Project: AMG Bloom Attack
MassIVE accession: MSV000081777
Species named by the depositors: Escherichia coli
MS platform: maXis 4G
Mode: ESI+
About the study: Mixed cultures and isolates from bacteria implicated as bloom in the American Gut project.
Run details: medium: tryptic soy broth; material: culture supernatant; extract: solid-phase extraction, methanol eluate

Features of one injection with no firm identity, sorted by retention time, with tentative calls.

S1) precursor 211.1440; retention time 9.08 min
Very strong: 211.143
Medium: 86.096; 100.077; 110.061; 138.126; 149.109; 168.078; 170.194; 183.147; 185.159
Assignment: Ion C11H19N2O2+, likely [M+H]+ of C11H18N2O2; structure open.

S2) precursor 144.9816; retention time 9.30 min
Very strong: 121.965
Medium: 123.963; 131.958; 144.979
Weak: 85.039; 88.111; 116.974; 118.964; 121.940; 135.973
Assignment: Likely inorganic or metal-containing ion.

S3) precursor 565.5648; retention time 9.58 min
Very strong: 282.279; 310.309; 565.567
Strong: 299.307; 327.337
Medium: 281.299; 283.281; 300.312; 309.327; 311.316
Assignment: Likely N-[2-(hexadecanoylamino)ethyl]octadecanamide, CCCCCCCCCCCCCCCCCC(=O)NCCNC(=O)CCCCCCCCCCCCCCC or a close isomer (C36H72N2O2, [M+H]+).
Assigned peaks: 282.279 = C18H36NO+; 299.307 = C18H39N2O+; 309.327 = C20H41N2+; 310.309 = C20H40NO+; 327.337 = C20H43N2O+; 565.567 = precursor
Structure candidates for C36H72N2O2 [M+H]+, most likely first: N-[2-(hexadecanoylamino)ethyl]octadecanamide, CCCCCCCCCCCCCCCCCC(=O)NCCNC(=O)CCCCCCCCCCCCCCC 0.71; other 0.29

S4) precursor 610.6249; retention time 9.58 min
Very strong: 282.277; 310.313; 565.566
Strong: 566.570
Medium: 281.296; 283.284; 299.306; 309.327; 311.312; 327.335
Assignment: Best ion formula, uncertain: C38H80N3O2+. This ion alone may not settle the call.
Assigned peaks: 281.296 = C18H37N2+; 282.277 = C18H36NO+; 299.306 = C18H39N2O+; 309.327 = C20H41N2+; 327.335 = C20H43N2O+; 565.566 = C36H73N2O2+ (C2H7N lost)

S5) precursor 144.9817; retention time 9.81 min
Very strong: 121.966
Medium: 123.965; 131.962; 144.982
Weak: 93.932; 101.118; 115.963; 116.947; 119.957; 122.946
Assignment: Likely inorganic or metal-containing ion.

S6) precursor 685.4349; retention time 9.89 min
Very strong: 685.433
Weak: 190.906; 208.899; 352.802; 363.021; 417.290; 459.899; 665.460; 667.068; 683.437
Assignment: Best ion formula, uncertain: C42H63NaO4P+. This ion alone may not settle the call.

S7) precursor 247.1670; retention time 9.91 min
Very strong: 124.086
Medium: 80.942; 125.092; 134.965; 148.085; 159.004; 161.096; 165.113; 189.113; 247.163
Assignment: Best ion formula, uncertain: C12H19N6+. A better scan would help confirm this.
Assigned peaks: 124.086 = C6H10N3+; 165.113 = C8H13N4+ (C4H6N2 lost); 189.113 = C10H13N4+ (C2H6N2 lost); 247.163 = precursor

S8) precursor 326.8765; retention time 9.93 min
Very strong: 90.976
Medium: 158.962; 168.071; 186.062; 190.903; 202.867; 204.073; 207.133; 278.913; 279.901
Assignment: Likely inorganic or metal-containing ion.

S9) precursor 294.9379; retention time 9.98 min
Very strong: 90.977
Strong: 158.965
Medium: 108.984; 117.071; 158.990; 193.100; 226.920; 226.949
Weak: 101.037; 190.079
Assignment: Likely inorganic or metal-containing ion.

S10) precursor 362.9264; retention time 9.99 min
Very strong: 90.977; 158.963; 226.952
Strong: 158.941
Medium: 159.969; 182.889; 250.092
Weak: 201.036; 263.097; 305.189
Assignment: Likely inorganic or metal-containing ion.

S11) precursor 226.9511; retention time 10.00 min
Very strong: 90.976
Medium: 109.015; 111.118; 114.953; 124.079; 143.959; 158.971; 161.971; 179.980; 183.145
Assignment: Probably not a sample metabolite as such: salt cluster ion, C3H3O6Na4+. A better scan would help confirm this.

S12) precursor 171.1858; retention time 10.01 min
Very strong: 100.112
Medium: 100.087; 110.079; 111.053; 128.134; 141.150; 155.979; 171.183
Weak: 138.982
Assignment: Ion C10H23N2+, likely [M+H]+ of C10H22N2; structure open. A better scan would help confirm this.
Assigned peaks: 100.112 = C6H14N+ (C4H9N lost); 171.183 = precursor

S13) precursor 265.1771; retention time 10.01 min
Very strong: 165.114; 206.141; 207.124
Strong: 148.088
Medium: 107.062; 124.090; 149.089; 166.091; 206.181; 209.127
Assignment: Best ion formula, uncertain: C12H21N6O+. This ion alone may not settle the call.
Assigned peaks: 107.062 = C6H7N2+; 165.114 = C8H13N4+; 207.124 = C10H15N4O+ (C2H6N2 lost)

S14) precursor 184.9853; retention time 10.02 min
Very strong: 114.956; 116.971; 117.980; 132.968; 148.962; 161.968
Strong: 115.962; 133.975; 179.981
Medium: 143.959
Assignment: Likely inorganic or metal-containing ion.

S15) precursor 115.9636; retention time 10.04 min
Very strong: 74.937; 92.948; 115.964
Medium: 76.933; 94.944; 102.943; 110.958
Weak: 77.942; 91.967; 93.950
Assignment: Likely inorganic or metal-containing ion.

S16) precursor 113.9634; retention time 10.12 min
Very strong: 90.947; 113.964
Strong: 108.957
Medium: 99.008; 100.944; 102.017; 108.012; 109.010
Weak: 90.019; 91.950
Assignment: Likely inorganic or metal-containing ion.

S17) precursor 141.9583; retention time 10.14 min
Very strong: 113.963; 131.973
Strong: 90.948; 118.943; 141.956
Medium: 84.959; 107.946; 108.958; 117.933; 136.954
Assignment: Likely inorganic or metal-containing ion.

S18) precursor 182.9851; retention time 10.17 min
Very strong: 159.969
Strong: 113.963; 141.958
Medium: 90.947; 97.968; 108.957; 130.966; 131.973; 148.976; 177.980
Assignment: Likely inorganic or metal-containing ion.

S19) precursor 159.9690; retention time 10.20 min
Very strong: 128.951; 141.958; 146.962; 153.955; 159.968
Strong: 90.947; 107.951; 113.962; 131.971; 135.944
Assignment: Likely inorganic or metal-containing ion.

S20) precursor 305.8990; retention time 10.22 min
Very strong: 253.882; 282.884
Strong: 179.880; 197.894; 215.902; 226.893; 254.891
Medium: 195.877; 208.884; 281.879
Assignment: Likely inorganic or metal-containing ion.

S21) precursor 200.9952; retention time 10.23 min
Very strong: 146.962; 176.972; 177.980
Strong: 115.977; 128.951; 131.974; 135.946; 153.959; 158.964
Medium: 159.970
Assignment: Likely inorganic or metal-containing ion.

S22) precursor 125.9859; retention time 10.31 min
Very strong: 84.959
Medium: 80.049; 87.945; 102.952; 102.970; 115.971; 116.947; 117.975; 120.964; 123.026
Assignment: Probably not a sample metabolite as such: calcium adduct ion, CaC3H4NO2+. A better scan would help confirm this.

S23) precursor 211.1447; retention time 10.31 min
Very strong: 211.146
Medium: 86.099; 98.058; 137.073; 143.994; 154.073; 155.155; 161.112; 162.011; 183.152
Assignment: Best ion formula, uncertain: C11H19N2O2+.

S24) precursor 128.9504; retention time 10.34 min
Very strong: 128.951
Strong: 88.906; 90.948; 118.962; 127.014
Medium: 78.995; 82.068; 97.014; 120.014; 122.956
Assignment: Best ion formula, uncertain: C2H3Cl2O2+. A better scan would help confirm this. Some main peaks are unassigned, so the spectrum may be mixed.

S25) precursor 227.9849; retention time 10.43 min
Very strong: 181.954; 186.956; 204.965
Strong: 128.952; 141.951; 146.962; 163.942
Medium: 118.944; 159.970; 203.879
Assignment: Likely inorganic or metal-containing ion. A better scan would help confirm this.

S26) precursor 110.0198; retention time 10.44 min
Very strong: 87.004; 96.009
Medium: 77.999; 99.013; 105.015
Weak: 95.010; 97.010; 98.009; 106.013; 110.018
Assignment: Probably not a sample metabolite as such: magnesium adduct ion, MgC2H4N3O+. A better scan would help confirm this.

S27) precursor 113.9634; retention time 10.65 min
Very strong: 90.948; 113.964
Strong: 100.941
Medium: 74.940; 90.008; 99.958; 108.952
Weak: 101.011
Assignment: Likely inorganic or metal-containing ion.

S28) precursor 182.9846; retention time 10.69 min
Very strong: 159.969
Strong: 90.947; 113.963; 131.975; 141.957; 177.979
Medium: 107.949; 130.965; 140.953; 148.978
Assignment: Likely inorganic or metal-containing ion.

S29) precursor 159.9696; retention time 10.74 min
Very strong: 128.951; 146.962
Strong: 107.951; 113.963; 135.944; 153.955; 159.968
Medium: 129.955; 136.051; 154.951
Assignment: Likely inorganic or metal-containing ion. A better scan would help confirm this.

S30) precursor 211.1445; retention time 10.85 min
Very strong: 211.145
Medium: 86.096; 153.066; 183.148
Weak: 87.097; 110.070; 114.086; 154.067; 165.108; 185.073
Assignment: Best ion formula, uncertain: C11H19N2O2+.
